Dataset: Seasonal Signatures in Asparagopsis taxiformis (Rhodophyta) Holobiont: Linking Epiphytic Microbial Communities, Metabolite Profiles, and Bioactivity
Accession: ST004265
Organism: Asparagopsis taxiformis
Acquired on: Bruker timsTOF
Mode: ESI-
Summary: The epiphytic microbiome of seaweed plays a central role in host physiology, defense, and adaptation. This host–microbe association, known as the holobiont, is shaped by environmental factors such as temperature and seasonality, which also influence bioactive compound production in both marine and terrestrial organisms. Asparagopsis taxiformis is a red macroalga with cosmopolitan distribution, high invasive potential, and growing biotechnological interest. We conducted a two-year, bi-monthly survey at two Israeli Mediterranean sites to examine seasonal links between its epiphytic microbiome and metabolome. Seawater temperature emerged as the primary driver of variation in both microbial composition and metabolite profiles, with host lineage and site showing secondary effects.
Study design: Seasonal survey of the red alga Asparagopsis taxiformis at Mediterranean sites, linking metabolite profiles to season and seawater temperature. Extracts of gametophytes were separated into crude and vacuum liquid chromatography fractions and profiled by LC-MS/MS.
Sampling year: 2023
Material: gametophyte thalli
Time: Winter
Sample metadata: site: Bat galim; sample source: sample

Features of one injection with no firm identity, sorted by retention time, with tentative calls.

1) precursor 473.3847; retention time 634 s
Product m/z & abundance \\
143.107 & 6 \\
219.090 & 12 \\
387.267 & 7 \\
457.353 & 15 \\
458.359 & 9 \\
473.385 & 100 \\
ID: Tentative composition C27H53O6-. This scan alone may not settle the call.

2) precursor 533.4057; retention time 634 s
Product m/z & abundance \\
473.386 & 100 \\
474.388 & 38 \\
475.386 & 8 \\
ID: Tentative composition C29H57O8-. This ion alone may not settle the call. (p = 0.57).
Fragment ions: m/z 473.386 C27H53O6-

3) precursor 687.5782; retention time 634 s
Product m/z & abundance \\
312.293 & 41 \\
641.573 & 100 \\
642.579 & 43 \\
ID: Reads as inorganic or metal-containing ion. (p = 0.80)

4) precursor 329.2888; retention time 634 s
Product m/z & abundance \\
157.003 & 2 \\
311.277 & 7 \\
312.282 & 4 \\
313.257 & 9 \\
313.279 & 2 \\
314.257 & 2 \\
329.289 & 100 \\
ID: Tentative composition C19H38NO3-. The selected precursor is its M+1 isotope peak.

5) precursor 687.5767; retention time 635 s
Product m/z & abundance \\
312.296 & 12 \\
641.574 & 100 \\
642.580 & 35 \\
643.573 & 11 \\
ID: Reads as inorganic or metal-containing ion. (p = 0.80)

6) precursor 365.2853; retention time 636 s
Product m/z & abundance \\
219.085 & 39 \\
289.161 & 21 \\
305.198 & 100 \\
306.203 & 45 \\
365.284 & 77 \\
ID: Composition C26H37O-; not identified further. This ion alone may not settle the call. Some main peaks are unassigned, so the spectrum may be mixed. The spectrum may be mixed.

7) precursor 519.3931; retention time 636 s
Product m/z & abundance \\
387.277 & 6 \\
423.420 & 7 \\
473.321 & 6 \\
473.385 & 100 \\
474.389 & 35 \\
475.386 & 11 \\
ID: Tentative composition C28H55O8-. This scan alone may not settle the call. (p = 0.84).
Fragment ions: m/z 473.385 C27H53O6-; m/z 387.277 C21H39O6-

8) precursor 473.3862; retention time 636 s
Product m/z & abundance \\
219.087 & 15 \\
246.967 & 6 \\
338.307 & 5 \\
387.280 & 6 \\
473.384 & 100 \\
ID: Composition C27H53O6-; not identified further. This scan alone may not settle the call.
